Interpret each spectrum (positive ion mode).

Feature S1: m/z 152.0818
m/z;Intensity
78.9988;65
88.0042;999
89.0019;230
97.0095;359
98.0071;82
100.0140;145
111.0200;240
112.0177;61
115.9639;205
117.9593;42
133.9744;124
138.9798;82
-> The ion is C7H10N3O+. A better scan would help confirm this. Much of the strong signal is not assigned to this ion. Eluted at 711 s.

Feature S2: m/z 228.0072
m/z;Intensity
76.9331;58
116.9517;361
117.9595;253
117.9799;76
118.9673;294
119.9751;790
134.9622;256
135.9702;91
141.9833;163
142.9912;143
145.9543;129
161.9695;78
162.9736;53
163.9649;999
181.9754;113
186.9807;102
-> Likely inorganic or metal-containing ion. Confidence 0.80. Eluted at 713 s.

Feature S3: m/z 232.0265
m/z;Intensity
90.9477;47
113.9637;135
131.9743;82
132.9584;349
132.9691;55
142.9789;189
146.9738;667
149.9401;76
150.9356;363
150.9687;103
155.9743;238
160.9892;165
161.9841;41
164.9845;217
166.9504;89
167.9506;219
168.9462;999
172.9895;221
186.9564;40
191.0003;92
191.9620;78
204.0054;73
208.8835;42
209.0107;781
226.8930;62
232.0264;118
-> Likely inorganic or metal-containing ion. Confidence 0.80. Eluted at 731 s.

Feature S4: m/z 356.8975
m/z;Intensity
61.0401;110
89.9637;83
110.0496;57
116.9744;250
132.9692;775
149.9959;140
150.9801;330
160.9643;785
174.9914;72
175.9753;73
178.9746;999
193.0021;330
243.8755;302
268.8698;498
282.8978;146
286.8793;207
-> Likely inorganic or metal-containing ion. Confidence 0.80. Eluted at 741 s.

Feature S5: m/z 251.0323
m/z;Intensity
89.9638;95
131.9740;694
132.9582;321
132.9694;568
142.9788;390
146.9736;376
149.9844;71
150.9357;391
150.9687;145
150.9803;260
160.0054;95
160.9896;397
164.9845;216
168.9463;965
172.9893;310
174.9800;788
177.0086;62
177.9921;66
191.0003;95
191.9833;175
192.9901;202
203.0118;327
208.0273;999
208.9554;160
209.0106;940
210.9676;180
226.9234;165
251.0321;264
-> Likely inorganic or metal-containing ion. Confidence 0.80. Eluted at 743 s.

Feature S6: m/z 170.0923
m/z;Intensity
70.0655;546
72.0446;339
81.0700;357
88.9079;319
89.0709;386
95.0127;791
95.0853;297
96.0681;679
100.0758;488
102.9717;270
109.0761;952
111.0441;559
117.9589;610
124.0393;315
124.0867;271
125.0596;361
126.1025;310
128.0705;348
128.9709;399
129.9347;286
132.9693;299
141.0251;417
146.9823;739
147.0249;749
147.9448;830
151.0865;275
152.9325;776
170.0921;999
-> Ion C7H12N3O2+, likely [M+H]+ of C7H11N3O2; structure open. Eluted at 747 s.

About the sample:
Organism or sample type: Homo sapiens
Mass spectrometer: Q Exactive
Study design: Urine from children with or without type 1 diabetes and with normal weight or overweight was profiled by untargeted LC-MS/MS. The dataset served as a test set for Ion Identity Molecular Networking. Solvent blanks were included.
Sample: material: urine; method: C18 RP-UHPLC, positive mode, Q Exactive
Title: IIN - Seed Urine Data
